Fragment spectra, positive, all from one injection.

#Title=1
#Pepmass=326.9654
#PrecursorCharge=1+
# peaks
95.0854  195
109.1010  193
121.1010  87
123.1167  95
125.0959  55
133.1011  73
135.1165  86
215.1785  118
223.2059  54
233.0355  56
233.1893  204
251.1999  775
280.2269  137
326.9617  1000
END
Small ions: 125.0959 C8H13O+, 123.1167 C9H15+, 121.1010 C9H13+, 109.1010 C8H13+, 95.0854 C7H11+. Retention time: 28 s.

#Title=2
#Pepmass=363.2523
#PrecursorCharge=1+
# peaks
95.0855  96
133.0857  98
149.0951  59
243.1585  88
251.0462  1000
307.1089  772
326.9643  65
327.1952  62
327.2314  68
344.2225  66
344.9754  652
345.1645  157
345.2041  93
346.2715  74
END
Ion formula probably C22H35O4+. This scan alone may not settle the call. Retention time: 30 s.

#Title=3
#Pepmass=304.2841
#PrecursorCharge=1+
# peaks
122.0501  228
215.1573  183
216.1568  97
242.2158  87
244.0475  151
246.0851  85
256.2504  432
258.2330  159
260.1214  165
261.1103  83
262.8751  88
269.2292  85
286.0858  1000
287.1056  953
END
Composition C17H38NO3+; not identified further. This scan alone may not settle the call. Much of the strong signal is not assigned to this ion. Retention time: 46 s.

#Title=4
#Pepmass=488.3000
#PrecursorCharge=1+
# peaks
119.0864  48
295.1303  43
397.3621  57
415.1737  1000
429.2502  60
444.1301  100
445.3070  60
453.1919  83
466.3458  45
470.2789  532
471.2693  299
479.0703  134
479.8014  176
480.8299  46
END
Ion formula probably C28H42NO6+. This scan alone may not settle the call. Much of the strong signal is not assigned to this ion. Retention time: 47 s.

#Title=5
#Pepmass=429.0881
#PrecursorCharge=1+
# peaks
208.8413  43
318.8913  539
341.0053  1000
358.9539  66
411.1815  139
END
Likely siloxane background ion. This scan alone may not settle the call. Retention time: 50 s.

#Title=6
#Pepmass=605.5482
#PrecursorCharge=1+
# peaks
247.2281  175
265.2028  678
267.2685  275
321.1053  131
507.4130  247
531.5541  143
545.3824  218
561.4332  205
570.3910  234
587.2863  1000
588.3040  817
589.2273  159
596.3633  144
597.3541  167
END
Composition C39H73O4+; not identified further. This scan alone may not settle the call. Much of the strong signal is not assigned to this ion. Retention time: 52 s.

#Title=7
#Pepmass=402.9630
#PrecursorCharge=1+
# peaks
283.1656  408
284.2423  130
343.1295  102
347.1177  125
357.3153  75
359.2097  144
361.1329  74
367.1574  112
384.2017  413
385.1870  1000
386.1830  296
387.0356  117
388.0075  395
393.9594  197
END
Likely inorganic or metal-containing ion. This scan alone may not settle the call. Retention time: 58 s.

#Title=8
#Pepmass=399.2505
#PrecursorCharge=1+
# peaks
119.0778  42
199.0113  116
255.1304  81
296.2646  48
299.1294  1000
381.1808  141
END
Composition C18H40O7P+; not identified further. This scan alone may not settle the call. Much of the strong signal is not assigned to this ion. Retention time: 59 s.

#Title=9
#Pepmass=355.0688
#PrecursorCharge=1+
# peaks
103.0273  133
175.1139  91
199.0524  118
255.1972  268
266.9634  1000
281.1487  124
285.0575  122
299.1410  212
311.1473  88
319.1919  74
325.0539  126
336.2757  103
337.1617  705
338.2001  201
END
Likely siloxane background ion. This scan alone may not settle the call. Retention time: 68 s.

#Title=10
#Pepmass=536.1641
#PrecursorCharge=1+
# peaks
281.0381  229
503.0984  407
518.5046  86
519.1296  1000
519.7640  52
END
Likely siloxane background ion. This scan alone may not settle the call. Retention time: 77 s.

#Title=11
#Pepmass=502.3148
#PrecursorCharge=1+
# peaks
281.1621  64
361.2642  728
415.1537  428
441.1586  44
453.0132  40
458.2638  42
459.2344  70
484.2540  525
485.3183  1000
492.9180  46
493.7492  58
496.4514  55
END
Ion formula probably C29H44NO6+. This scan alone may not settle the call. Retention time: 86 s.

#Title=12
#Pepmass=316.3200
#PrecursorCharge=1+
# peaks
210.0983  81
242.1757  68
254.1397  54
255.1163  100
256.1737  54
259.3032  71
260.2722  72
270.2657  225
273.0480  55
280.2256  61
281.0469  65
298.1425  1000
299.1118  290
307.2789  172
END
Ion formula probably C19H42NO2+. Much of the strong signal is not assigned to this ion. Retention time: 89 s.

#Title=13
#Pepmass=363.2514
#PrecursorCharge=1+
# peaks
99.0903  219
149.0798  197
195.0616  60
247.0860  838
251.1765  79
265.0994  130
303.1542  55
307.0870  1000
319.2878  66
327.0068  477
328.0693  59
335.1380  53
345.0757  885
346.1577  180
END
Ion formula probably C22H35O4+. This scan alone may not settle the call. Much of the strong signal is not assigned to this ion. Retention time: 92 s.

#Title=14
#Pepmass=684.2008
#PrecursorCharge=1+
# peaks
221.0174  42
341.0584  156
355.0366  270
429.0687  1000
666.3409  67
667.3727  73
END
Likely siloxane background ion. This scan alone may not settle the call. Retention time: 93 s.

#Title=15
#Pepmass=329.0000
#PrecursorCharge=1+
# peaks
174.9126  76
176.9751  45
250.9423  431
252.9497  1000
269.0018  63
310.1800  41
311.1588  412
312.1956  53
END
Likely inorganic or metal-containing ion. This scan alone may not settle the call. Retention time: 104 s.

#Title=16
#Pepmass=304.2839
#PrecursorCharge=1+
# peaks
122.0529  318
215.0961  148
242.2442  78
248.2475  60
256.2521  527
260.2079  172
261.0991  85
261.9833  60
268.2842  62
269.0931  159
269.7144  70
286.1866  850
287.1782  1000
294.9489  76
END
Ion formula probably C17H38NO3+. Much of the strong signal is not assigned to this ion. Retention time: 107 s.

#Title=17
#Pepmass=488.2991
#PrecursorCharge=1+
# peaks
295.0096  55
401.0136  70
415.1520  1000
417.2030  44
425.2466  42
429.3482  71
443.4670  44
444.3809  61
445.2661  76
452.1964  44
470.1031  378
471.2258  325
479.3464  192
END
Ion formula probably C28H42NO6+. This scan alone may not settle the call. Much of the strong signal is not assigned to this ion. Retention time: 108 s.

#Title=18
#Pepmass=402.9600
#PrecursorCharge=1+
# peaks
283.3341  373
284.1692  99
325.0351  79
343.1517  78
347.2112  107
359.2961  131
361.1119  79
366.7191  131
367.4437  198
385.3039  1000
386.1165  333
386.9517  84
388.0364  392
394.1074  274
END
Likely inorganic or metal-containing ion. This scan alone may not settle the call. Retention time: 120 s.

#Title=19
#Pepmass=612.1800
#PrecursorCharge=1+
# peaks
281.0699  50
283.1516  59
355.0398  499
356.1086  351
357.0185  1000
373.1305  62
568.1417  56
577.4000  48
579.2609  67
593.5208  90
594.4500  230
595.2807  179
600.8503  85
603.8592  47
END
Likely siloxane background ion. This scan alone may not settle the call. Retention time: 122 s.

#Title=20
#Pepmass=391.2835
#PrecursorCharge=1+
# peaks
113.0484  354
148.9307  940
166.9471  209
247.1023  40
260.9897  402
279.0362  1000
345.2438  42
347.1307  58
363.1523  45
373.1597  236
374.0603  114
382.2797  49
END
Ion formula probably C24H39O4+. This scan alone may not settle the call. Much of the strong signal is not assigned to this ion. Retention time: 128 s.

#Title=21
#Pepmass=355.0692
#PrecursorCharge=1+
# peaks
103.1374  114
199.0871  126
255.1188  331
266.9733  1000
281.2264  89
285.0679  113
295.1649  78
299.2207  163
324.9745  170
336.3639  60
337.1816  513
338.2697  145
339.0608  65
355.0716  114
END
Likely siloxane background ion. This scan alone may not settle the call. Retention time: 131 s.

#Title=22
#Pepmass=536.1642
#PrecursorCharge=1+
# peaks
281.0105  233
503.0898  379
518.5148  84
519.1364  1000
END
Likely siloxane background ion. This scan alone may not settle the call. Retention time: 139 s.

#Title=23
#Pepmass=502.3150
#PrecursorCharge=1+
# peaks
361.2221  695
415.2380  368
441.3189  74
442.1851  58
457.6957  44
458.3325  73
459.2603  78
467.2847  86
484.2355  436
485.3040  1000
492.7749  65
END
Ion formula probably C29H44NO6+. This scan alone may not settle the call. Much of the strong signal is not assigned to this ion. Retention time: 148 s.

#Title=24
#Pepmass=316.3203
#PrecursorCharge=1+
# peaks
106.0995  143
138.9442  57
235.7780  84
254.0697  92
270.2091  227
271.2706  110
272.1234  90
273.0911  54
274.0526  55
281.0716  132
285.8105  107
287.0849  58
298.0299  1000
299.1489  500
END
Ion formula probably C19H42NO2+. Much of the strong signal is not assigned to this ion. Retention time: 151 s.

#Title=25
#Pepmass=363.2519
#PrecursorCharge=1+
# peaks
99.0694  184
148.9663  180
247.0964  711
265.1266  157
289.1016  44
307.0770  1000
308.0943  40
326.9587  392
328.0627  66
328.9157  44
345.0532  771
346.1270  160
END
Ion formula probably C22H35O4+. Much of the strong signal is not assigned to this ion. Retention time: 155 s.

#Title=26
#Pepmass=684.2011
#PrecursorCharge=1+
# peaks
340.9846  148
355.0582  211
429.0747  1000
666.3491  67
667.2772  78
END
Likely siloxane background ion. This scan alone may not settle the call. Retention time: 156 s.

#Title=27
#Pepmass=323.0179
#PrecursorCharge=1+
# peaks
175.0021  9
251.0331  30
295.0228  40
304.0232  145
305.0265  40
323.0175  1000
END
Ion formula probably C9H13N2O7P2+. This scan alone may not settle the call. Retention time: 157 s.

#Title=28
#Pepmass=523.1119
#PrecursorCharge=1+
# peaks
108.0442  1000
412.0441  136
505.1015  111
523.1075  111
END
Mass differences fit H2O to 505.1015. Candidate ion formulas, none certain: C29H19N2O8+ (score 0.40, explains 100%). Retention time: 168 s.

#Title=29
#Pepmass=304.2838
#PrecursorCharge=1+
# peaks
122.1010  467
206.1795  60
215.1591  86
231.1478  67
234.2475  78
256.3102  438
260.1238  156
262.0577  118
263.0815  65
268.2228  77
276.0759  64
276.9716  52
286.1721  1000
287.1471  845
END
Composition C17H38NO3+; not identified further. This scan alone may not settle the call. Much of the strong signal is not assigned to this ion. Retention time: 173 s.

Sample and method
Sample origin: Homo sapiens
MS platform: LTQ Orbitrap Velos
Study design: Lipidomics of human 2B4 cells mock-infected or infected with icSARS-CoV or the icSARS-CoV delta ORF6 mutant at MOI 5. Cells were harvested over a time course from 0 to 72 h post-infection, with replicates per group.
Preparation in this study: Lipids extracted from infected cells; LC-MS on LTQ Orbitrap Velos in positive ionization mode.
This injection: treatment: icSARS-CoV infection; strain: 2B4; time: 72 h post-infection; material: cells; method: lipidomics, positive ionization, LTQ Orbitrap Velos; dose: MOI 5
Study: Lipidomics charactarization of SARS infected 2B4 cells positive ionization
